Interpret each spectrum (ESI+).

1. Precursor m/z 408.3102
93.0705,0.08(C7H9+)  95.0861,0.08(C7H11+)  100.0748,0.16(C5H10NO+)  100.1115,0.96(C6H14N+)  105.0697,0.25(C8H9+)  107.0854,0.14(C8H11+)  120.0447,0.23  133.1015,0.13(C10H13+)  145.1001,0.09(C11H13+)  147.1155,0.13(C11H15+)  159.1166,0.11(C12H15+)  183.1166,0.09(C14H15+)  199.1466,0.12(C15H19+)  243.1110,0.22  290.0817,0.11  292.1311,0.35  319.2408,0.07(C24H31+)  337.2511,0.30(C24H33O+)  354.2771,0.53(C24H36NO+)  355.2722,0.11  372.2885,1.00(C24H38NO2+)  373.2917,0.17
-> Ion C24H42NO4+, likely [M+H]+ of C24H41NO4; structure open. Class: Steroids and steroid derivatives. Retention time: 466 s.
Candidates for C24H41NO4 [M+H]+, with the chance of each: CC(CCC(N)=O)C1CCC2C3C(O)CC4CC(O)CCC4(C)C3CC(O)C12C: 0.38 | something else: 0.62

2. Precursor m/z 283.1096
72.0805,0.06(C4H10N+)  82.9950,0.03  86.0968,0.03  91.0432,0.10  92.0263,0.05  100.1117,1.00(C6H14N+)  101.1146,0.05  110.0053,0.08(C5H4NS+)  110.9895,0.06(C5H3OS+)  119.0359,0.23  138.0003,0.03  154.0643,0.03  163.0608,0.15  165.9952,0.49(C7H4NO2S+)  166.9973,0.04  210.0212,0.61(C9H8NO3S+)  211.0261,0.08  236.1518,0.39  237.1541,0.05  267.0808,0.03  283.1077,0.18(precursor)
-> Ion formula probably C13H19N2O3S+. Retention time: 476 s.

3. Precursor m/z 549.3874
100.1115,0.69(C6H14N+)  101.1144,0.04  109.1008,0.05(C8H13+)  120.0435,0.53  121.0466,0.03  138.0549,0.05(C7H8NO2+)  146.0592,0.03(C9H8NO+)  150.0549,0.02  164.0700,0.18(C9H10NO2+)  206.1150,0.03  220.1313,0.07(C13H18NO2+)  246.1480,0.07(C15H20NO2+)  274.1424,0.15(C16H20NO3+)  275.1432,0.02  318.1686,0.03  432.2717,0.26(C25H38NO5+)  433.2770,0.05  476.2977,0.02  547.3699,0.07  549.3868,1.00(precursor)
-> The ion is C31H53N2O6+. A better scan would help confirm this. Retention time: 482 s.

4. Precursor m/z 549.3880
100.1115,0.54(C6H14N+)  101.1151,0.03  120.0438,0.13  138.0546,0.03(C7H8NO2+)  150.0541,0.04(C8H8NO2+)  164.0713,0.01  176.0698,0.04(C10H10NO2+)  220.1314,0.04(C13H18NO2+)  246.1487,0.02  256.1313,0.07(C16H18NO2+)  274.1423,0.68(C16H20NO3+)  275.1457,0.09  292.1532,0.05(C16H22NO4+)  414.2622,0.03  430.2576,0.02  432.2725,0.37(C25H38NO5+)  433.2759,0.07  476.2987,0.04(C27H42NO6+)  547.3727,0.11  549.3875,1.00(precursor)
-> Ion formula probably C31H53N2O6+. A better scan would help confirm this. Retention time: 477 s.

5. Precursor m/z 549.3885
100.1115,0.54(C6H14N+)  101.1143,0.03  109.1009,0.02  120.0436,0.09  138.0544,0.03(C7H8NO2+)  150.0539,0.05(C8H8NO2+)  164.0331,0.01  164.0704,0.01  176.0701,0.04(C10H10NO2+)  220.1320,0.12(C13H18NO2+)  246.1460,0.02  256.1313,0.08(C16H18NO2+)  274.1421,0.64(C16H20NO3+)  275.1451,0.09  292.1525,0.05(C16H22NO4+)  414.2626,0.02  430.2594,0.02  432.2730,0.38(C25H38NO5+)  433.2763,0.07  476.2991,0.04(C27H42NO6+)  547.3721,0.13  549.3877,1.00(precursor)
-> Ion formula probably C31H53N2O6+. A better scan would help confirm this. Retention time: 478 s.

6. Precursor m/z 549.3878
97.1000,0.02  100.1117,0.98(C6H14N+)  101.1141,0.05  109.1017,0.03  120.0440,0.70  138.0556,0.06  164.0699,0.07(C9H10NO2+)  178.0863,0.05(C10H12NO2+)  220.1328,0.04  274.1442,0.05  314.1738,0.08  414.2663,0.04  430.2563,0.03  432.2715,0.10(C25H38NO5+)  433.2798,0.02  434.2697,0.22  435.2707,0.04  547.3755,0.07  549.3879,1.00(precursor)
-> Ion formula probably C31H53N2O6+. A better scan would help confirm this. Retention time: 472 s.

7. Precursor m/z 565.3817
72.0807,0.03  100.1116,1.00(C6H14N+)  101.1144,0.06  120.0448,0.19  139.0847,0.03  146.0601,0.18(C9H8NO+)  147.0629,0.03  148.0444,0.02  162.0553,0.06(C9H8NO2+)  164.0700,0.16(C9H10NO2+)  174.1387,0.03  176.0715,0.03  180.0639,0.19(C9H10NO3+)  228.0669,0.04  233.1525,0.03  288.1568,0.03  316.1224,0.03  316.1524,0.13  334.1629,0.13(C18H24NO5+)  448.2621,0.07  563.3616,0.05  565.3820,0.54(precursor)
-> Ion formula probably C31H53N2O7+. This ion alone may not settle the call. Retention time: 481 s.

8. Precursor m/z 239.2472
101.1070,0.03(C5H13N2+)  130.1578,0.01  157.1693,0.27(C9H21N2+)  158.1721,0.02  239.2472,1.00(precursor)
-> Ion C15H31N2+, likely [M+H]+ of C15H30N2; structure open. Class: Organonitrogen compounds. Retention time: 466 s.
Candidates for C15H30N2 [M+H]+, with the chance of each: CCCCN(C=NC1CCCCC1)CCCC (in silico): 0.18 | something else: 0.82

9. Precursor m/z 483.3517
59.0490,0.29(C3H7O+)  79.0216,0.04  100.1116,0.30  115.0751,0.03  117.0907,1.00(C6H13O2+)  118.0949,0.04  120.0416,0.04  121.0509,0.03  164.0701,0.05  169.0756,0.06  175.1321,0.50(C9H19O3+)  176.1336,0.04  233.1748,0.08(C12H25O4+)  237.1576,0.04  251.1898,0.03  263.1544,0.03  309.2249,0.03
-> Tentatively PPG (8), CC(O)COC(C)COC(C)COC(C)COC(C)COC(C)COC(C)COC(C)CO (C24H50O9, [M+H]+). Class: Organooxygen compounds. Retention time: 475 s.
Candidates for C24H50O9 [M+H]+, with the chance of each: PPG (8), CC(O)COC(C)COC(C)COC(C)COC(C)COC(C)COC(C)COC(C)CO: 0.58 | CC(O)COC(C)COC(C)COC(C)COCC(C)OCC(C)OCC(C)OCC(C)O: 0.06 | OCCCOCCCOCCCOCCCOCCCOCCCOCCCOCCCO: 0.06 | something else: 0.30

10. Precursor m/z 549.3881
100.1115,1.00(C6H14N+)  101.1147,0.07  109.1009,0.04  120.0435,0.47  121.0465,0.02  138.0553,0.05(C7H8NO2+)  147.0441,0.07(C9H7O2+)  150.0538,0.03  164.0691,0.07(C9H10NO2+)  220.1323,0.10(C13H18NO2+)  246.1489,0.02  256.1340,0.02  274.1425,0.28(C16H20NO3+)  292.1558,0.02  314.1734,0.03  430.2561,0.04  432.2700,0.12(C25H38NO5+)  433.2792,0.04  434.2678,0.26  435.2729,0.03  547.3729,0.12  549.3875,0.68(precursor)
-> Ion formula probably C31H53N2O6+. A better scan would help confirm this. Retention time: 474 s.

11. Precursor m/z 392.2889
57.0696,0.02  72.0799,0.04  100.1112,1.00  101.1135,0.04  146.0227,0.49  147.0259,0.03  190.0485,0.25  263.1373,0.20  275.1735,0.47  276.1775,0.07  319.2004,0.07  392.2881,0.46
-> Fragments with one fitting formula: 100.1112 C6H14N+. Candidate ion formulas, none certain: C20H43NO4P+ (82% of fragment height). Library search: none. Retention time: 482 s.

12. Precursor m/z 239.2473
55.0540,0.01  101.1069,0.04(C5H13N2+)  130.1586,0.02(C8H20N+)  157.1693,0.27(C9H21N2+)  158.1725,0.02  239.2472,1.00(precursor)
-> Ion C15H31N2+, likely [M+H]+ of C15H30N2; structure open. Class: Organonitrogen compounds. Retention time: 468 s.
Candidates for C15H30N2 [M+H]+, with the chance of each: CCCCN(C=NC1CCCCC1)CCCC (in silico): 0.18 | something else: 0.82

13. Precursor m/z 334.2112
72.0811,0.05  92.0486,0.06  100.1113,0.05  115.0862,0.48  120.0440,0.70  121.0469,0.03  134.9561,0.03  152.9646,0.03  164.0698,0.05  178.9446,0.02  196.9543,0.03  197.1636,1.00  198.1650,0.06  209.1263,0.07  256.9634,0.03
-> Candidate ion formulas, none certain: C18H28N3O3+ (74% of fragment height). The first would be C18H27N3O3 as [M+H]+. Under C18H28N3O3+: fragments: 209.1263 C11H17N2O2+, 197.1636 C11H21N2O+, 164.0698 C9H10NO2+, 115.0862 C5H11N2O+, 100.1113 C6H14N+, 92.0486 C6H6N+, 72.0811 C4H10N+. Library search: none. Retention time: 471 s.

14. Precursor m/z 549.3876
100.1116,0.65(C6H14N+)  101.1145,0.03  109.1008,0.03(C8H13+)  120.0442,0.19  138.0538,0.04(C7H8NO2+)  150.0551,0.03(C8H8NO2+)  164.0701,0.03(C9H10NO2+)  176.0701,0.03(C10H10NO2+)  206.1178,0.02  220.1319,0.04(C13H18NO2+)  246.1476,0.01  256.1320,0.06(C16H18NO2+)  274.1425,0.65(C16H20NO3+)  275.1459,0.06  292.1542,0.04(C16H22NO4+)  414.2618,0.02  430.2576,0.03  432.2732,0.28(C25H38NO5+)  433.2777,0.05  476.2993,0.03(C27H42NO6+)  547.3726,0.14  549.3878,1.00(precursor)
-> Ion formula probably C31H53N2O6+. A better scan would help confirm this. Retention time: 476 s.

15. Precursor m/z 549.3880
100.1116,0.67(C6H14N+)  101.1143,0.04  109.1002,0.02  120.0439,0.15  138.0548,0.04(C7H8NO2+)  150.0539,0.04(C8H8NO2+)  164.0700,0.02  176.0701,0.03(C10H10NO2+)  220.1327,0.24(C13H18NO2+)  221.1349,0.02  246.1477,0.02  256.1330,0.04(C16H18NO2+)  274.1427,0.43(C16H20NO3+)  275.1477,0.03  292.1522,0.03(C16H22NO4+)  430.2579,0.06  431.2606,0.04  432.2729,0.29(C25H38NO5+)  433.2756,0.07  476.3013,0.02  547.3727,0.30  549.3877,1.00(precursor)
-> Ion formula probably C31H53N2O6+. A better scan would help confirm this. Retention time: 479 s.

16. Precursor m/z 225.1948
55.0543,0.01(C4H7+)  61.0395,0.01  83.0850,0.05(C6H11+)  100.1116,0.29(C6H14N+)  101.1147,0.02  143.1173,0.25(C7H15N2O+)  144.1201,0.01  225.1950,1.00(precursor)
-> Tentatively Dicyclohexylurea, O=C(NC1CCCCC1)NC1CCCCC1 (C13H24N2O, [M+H]+). Class: Organic carbonic acids and derivatives. Retention time: 481 s.
Candidates for C13H24N2O [M+H]+, with the chance of each: Dicyclohexylurea, O=C(NC1CCCCC1)NC1CCCCC1: 0.54 | something else: 0.46

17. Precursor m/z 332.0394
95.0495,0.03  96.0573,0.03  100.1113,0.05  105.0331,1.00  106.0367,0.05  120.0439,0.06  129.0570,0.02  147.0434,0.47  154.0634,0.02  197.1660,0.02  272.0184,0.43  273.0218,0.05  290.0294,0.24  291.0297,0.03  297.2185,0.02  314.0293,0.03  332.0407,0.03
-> Losses from the precursor: C2H2O to 290.0294, C2H4O2 to 272.0184. Candidate ion formulas, none certain: C15H10NO8+ (77% of fragment height). The first would be C15H9NO8 as [M+H]+. Under C15H10NO8+: main product ions: 290.0294 C13H8NO7+, 147.0434 C9H7O2+, 105.0331 C7H5O+. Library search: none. Retention time: 474 s.

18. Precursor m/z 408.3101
93.0691,0.06(C7H9+)  100.0745,0.08(C5H10NO+)  100.1118,0.42(C6H14N+)  105.0692,0.07(C8H9+)  119.0859,0.07(C9H11+)  120.0439,0.14  121.1003,0.05(C9H13+)  130.0650,0.06(C9H8N+)  133.1010,0.06(C10H13+)  145.1004,0.42(C11H13+)  157.1005,0.06(C12H13+)  176.0703,0.15(C10H10NO2+)  209.1317,0.08(C16H17+)  227.1421,0.05  292.1321,0.34  319.2410,0.07(C24H31+)  337.2517,0.25(C24H33O+)  338.2550,0.06  354.2778,1.00(C24H36NO+)  355.2794,0.21  357.1079,0.15  372.2868,0.11(C24H38NO2+)
-> Ion C24H42NO4+, likely [M+H]+ of C24H41NO4; structure open. Class: Steroids and steroid derivatives. Retention time: 474 s.
Candidates for C24H41NO4 [M+H]+, with the chance of each: CC(CCC(N)=O)C1CCC2C3C(O)CC4CC(O)CCC4(C)C3CC(O)C12C: 0.38 | CC(CCC(=O)O)C1CCC2C3C(O)CC4CC(N)CCC4(C)C3CC(O)C12C: 0.04 | something else: 0.58

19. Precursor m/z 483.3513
57.0344,0.03  59.0490,0.26(C3H7O+)  91.0553,0.03  99.0805,0.04(C6H11O+)  100.1116,0.24  117.0905,1.00(C6H13O2+)  118.0946,0.07  120.0441,0.08  158.0574,0.04  164.0683,0.04  175.1317,0.56(C9H19O3+)  176.1361,0.04  206.1156,0.03  233.1743,0.11(C12H25O4+)  291.1947,0.03
-> Tentatively PPG (8), CC(O)COC(C)COC(C)COC(C)COC(C)COC(C)COC(C)COC(C)CO (C24H50O9, [M+H]+). Class: Organooxygen compounds. Retention time: 475 s.
Candidates for C24H50O9 [M+H]+, with the chance of each: PPG (8), CC(O)COC(C)COC(C)COC(C)COC(C)COC(C)COC(C)COC(C)CO: 0.58 | CC(O)COC(C)COC(C)COC(C)COCC(C)OCC(C)OCC(C)OCC(C)O: 0.06 | OCCCOCCCOCCCOCCCOCCCOCCCOCCCOCCCO: 0.06 | something else: 0.30

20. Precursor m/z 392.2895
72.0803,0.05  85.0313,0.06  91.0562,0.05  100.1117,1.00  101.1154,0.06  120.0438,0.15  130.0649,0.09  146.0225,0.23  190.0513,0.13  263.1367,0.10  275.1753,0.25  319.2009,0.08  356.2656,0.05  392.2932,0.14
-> Candidate ion formulas, none certain: C22H38N3O3+ (85% of fragment height). The first would be C22H37N3O3 as [M+H]+. Under C22H38N3O3+: fragments: 356.2656 C22H34N3O+, 319.2009 C18H27N2O3+, 275.1753 C16H23N2O2+, 263.1367 C14H19N2O3+, 130.0649 C9H8N+, 100.1117 C6H14N+, 72.0803 C4H10N+. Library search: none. Retention time: 484 s.

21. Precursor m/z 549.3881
100.1115,0.94(C6H14N+)  101.1154,0.06  120.0437,0.43  121.0478,0.02  138.0546,0.06(C7H8NO2+)  150.0539,0.04(C8H8NO2+)  164.0697,0.04(C9H10NO2+)  176.0700,0.02  220.1322,0.23(C13H18NO2+)  256.1318,0.03  274.1432,0.26(C16H20NO3+)  275.1467,0.05  430.2573,0.08  431.2597,0.03  432.2724,0.25(C25H38NO5+)  433.2758,0.04  476.2974,0.03  547.3718,0.40  549.3872,1.00(precursor)
-> Ion formula probably C31H53N2O6+. A better scan would help confirm this. Retention time: 479 s.

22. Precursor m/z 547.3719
81.0695,0.03  100.1116,1.00(C6H14N+)  101.1156,0.03  120.0438,0.64  138.0546,0.07(C7H8NO2+)  150.0551,0.03  164.0699,0.07(C9H10NO2+)  220.1325,0.13(C13H18NO2+)  274.1438,0.02  288.1577,0.04(C17H22NO3+)  412.2456,0.05  430.2570,0.15(C25H36NO5+)  431.2599,0.02  432.2726,0.13(C25H38NO5+)  474.2854,0.04(C27H40NO6+)  547.3718,0.93(precursor)
-> Ion formula probably C31H51N2O6+. Retention time: 480 s.

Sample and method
Instrument: ESI-qQTOF Impact II
Medium: A1 medium
Run type: medium control
Study: Streptomyces sp. BRA-346 ChemicalElicitation
